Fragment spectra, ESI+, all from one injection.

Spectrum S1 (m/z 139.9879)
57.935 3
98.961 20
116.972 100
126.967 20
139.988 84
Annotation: Reads as inorganic or metal-containing ion. tR 357 s. CE 30.

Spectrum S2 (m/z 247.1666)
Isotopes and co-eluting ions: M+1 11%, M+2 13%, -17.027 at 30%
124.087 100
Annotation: Ion formula probably C12H19N6+. tR 357 s. CE 30.
Peak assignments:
- m/z 124.087 C6H10N3+

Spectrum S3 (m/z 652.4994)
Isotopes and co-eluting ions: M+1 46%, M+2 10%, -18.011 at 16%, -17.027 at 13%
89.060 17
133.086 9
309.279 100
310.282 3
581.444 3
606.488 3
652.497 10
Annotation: [M+NH4]+ of C34H66O10; a weak lead is CCCCCCCCC=CCCCCCCCC(=O)OCCOCCOCCOCCOCCOCCOCCOCCO or something close to it. Likely class: Fatty Acyls. tR 357 s. CE 30.
Peak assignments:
- m/z 309.279 C20H37O2+
- m/z 652.497 C34H70NO10+ (precursor)
Chance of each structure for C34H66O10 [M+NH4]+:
- CCCCCCCCC=CCCCCCCCC(=O)OCCOCCOCCOCCOCCOCCOCCOCCO: 58%
- not listed: 42%

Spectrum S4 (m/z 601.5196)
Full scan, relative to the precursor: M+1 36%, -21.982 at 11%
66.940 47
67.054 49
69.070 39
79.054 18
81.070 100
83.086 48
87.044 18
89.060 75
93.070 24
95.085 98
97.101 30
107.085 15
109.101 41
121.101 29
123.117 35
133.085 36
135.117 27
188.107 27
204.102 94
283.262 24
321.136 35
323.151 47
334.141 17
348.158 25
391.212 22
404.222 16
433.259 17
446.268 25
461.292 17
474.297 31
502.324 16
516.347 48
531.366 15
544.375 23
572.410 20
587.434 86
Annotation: Small ions: 135.117 C10H15+, 133.085 C6H13O3+, 123.117 C9H15+, 121.101 C9H13+, 109.101 C8H13+, 107.085 C8H11+, 97.101 C7H13+, 95.085 C7H11+, 93.070 C7H9+, 89.060 C4H9O2+, 87.044 C4H7O2+, 83.086 C6H11+, 81.070 C6H9+, 79.054 C6H7+, 69.070 C5H9+, 67.054 C5H7+. tR 357 s. CE 30.

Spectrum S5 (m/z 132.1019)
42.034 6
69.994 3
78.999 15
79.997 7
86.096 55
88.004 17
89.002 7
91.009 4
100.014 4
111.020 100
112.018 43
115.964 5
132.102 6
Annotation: Composition C6H14NO2+; not identified further. Some main peaks are unassigned, so the spectrum may be mixed. The spectrum may be mixed. tR 357 s. CE 30.

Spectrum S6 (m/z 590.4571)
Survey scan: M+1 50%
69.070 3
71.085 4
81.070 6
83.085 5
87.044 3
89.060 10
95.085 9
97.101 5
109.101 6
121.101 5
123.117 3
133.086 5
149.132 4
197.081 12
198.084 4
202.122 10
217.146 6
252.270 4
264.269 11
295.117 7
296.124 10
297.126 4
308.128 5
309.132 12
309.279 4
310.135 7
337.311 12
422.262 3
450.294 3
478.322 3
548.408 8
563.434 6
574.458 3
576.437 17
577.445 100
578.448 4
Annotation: Small ions: 133.086 C6H13O3+, 109.101 C8H13+, 95.085 C7H11+, 89.060 C4H9O2+, 81.070 C6H9+. tR 358 s. CE 30.

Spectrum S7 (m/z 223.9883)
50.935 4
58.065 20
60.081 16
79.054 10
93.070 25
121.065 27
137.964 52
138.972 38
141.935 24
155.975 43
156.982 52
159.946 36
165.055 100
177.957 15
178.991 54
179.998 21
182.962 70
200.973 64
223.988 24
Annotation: Probably not a sample metabolite as such: iron adduct ion, FeC7H8N2O3+. tR 358 s. CE 30.

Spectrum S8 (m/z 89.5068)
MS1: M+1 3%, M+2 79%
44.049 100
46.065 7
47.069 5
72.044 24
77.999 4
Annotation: Unassigned. tR 359 s. CE 30.

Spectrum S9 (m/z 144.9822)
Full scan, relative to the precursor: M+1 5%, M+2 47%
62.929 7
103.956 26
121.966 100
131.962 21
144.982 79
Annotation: Reads as inorganic or metal-containing ion. tR 359 s. CE 30.

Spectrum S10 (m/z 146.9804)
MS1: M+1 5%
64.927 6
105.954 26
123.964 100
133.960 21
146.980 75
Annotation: Reads as inorganic or metal-containing ion. tR 359 s. CE 30.

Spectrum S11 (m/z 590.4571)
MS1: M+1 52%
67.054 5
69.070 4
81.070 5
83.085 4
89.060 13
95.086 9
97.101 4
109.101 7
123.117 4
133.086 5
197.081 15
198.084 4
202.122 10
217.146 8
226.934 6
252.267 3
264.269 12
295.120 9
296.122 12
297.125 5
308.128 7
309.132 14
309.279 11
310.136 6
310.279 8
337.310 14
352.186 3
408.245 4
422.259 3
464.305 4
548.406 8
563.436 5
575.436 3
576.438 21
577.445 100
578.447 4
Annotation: Small ions: 133.086 C6H13O3+, 109.101 C8H13+, 95.086 C7H11+, 89.060 C4H9O2+, 81.070 C6H9+, 67.054 C5H7+. tR 359 s. CE 30.

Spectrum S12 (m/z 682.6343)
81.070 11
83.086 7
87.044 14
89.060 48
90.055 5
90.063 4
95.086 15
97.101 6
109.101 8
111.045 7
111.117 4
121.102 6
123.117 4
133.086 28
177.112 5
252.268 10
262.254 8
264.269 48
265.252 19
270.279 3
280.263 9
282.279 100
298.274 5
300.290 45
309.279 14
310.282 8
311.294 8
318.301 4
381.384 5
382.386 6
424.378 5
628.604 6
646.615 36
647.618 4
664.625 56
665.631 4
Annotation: A weak lead: Cer 42:1;O4, C42H83NO5, [M+H]+. The spectrum may be mixed. tR 360 s. CE 30.
Peak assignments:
- m/z 81.070 C6H9+
- m/z 83.086 C6H11+
- m/z 87.044 C4H7O2+
- m/z 90.055 C3H8NO2+
- m/z 95.086 C7H11+
- m/z 97.101 C7H13+
- m/z 109.101 C8H13+
- m/z 111.045 C6H7O2+
- m/z 111.117 C8H15+
- m/z 121.102 C9H13+
- m/z 252.268 C17H34N+
- m/z 262.254 C18H32N+
- m/z 264.269 C18H34N+
- m/z 280.263 C18H34NO+
- m/z 282.279 C18H36NO+
- m/z 298.274 C18H36NO2+
- m/z 300.290 C18H38NO2+
- m/z 309.279 C20H37O2+
- m/z 311.294 C20H39O2+
- m/z 318.301 C18H40NO3+
- m/z 424.378 C26H50NO3+
- m/z 628.604 C42H78NO2+ loss of 3 H2O
- m/z 646.615 C42H80NO3+ loss of 2 H2O
- m/z 664.625 C42H82NO4+ loss of H2O

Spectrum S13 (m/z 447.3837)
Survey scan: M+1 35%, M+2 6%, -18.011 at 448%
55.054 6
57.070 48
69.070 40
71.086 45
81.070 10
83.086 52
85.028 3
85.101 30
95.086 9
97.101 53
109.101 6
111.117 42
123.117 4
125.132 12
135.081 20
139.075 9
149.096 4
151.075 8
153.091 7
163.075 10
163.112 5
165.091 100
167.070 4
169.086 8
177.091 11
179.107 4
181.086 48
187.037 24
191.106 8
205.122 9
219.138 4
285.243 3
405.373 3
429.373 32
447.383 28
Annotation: Composition C29H51O3+; not identified further. Likely class: Prenol lipids. A better scan would help confirm this. tR 360 s. CE 30.
Peak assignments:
- m/z 55.054 C4H7+
- m/z 57.070 C4H9+
- m/z 69.070 C5H9+
- m/z 71.086 C5H11+
- m/z 81.070 C6H9+
- m/z 83.086 C6H11+
- m/z 85.101 C6H13+
- m/z 95.086 C7H11+
- m/z 97.101 C7H13+
- m/z 109.101 C8H13+
- m/z 111.117 C8H15+
- m/z 125.132 C9H17+
- m/z 135.081 C9H11O+
- m/z 139.075 C8H11O2+
- m/z 151.075 C9H11O2+
- m/z 153.091 C9H13O2+
- m/z 163.075 C10H11O2+
- m/z 163.112 C11H15O+
- m/z 165.091 C10H13O2+
- m/z 167.070 C9H11O3+
- m/z 169.086 C9H13O3+
- m/z 177.091 C11H13O2+
- m/z 179.107 C11H15O2+
- m/z 181.086 C10H13O3+
- m/z 191.106 C12H15O2+
- m/z 205.122 C13H17O2+
- m/z 429.373 C29H49O2+ loss of H2O
- m/z 447.383 C29H51O3+ (precursor)
Chance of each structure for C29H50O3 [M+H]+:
- Tocopherylquinone, CC1=C(C)C(=O)C(CCC(C)(O)CCCC(C)CCCC(C)CCCC(C)C)=C(C)C1=O: 25%
- Cc1c(O)c(C)c2c(c1CO)OC(C)(CCCC(C)CCCC(C)CCCC(C)C)CC2: 11%
- CC1=C(C)C2(O)OC(C)(CCCC(C)CCCC(C)CCCC(C)C)CCC2=C(C)C1=O: 7%
- Cc1c(C)c2c(c(C)c1OO)CCC(C)(CCCC(C)CCCC(C)CCCC(C)C)O2: 6%
- CC1=C(C)C2=C(CCC(C)(CCCC(C)CCCC(C)CCCC(C)C)O2)C(C)(O)C1=O: 6%
- not listed: 45%

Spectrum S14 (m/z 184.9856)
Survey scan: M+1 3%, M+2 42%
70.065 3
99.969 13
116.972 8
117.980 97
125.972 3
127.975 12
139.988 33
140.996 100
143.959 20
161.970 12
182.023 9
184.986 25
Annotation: Reads as inorganic or metal-containing ion. tR 360 s. CE 30.

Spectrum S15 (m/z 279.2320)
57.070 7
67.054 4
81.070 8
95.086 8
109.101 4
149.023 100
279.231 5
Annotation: Composition C18H31O2+; not identified further. Some main peaks are unassigned, so the spectrum may be mixed. The spectrum may be mixed. tR 360 s. CE 30.

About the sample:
Source: Lacticaseibacillus casei
Mass spectrometer: Thermo Orbitrap Exploris 120
Material: bacterial cells
Time: 2 hours
Treatment: hydrogen peroxide oxidative stress
Method: positive ion mode, reversed phase
Genotype: wild type
Medium: MRS
Dose: 1.5 mM
Title: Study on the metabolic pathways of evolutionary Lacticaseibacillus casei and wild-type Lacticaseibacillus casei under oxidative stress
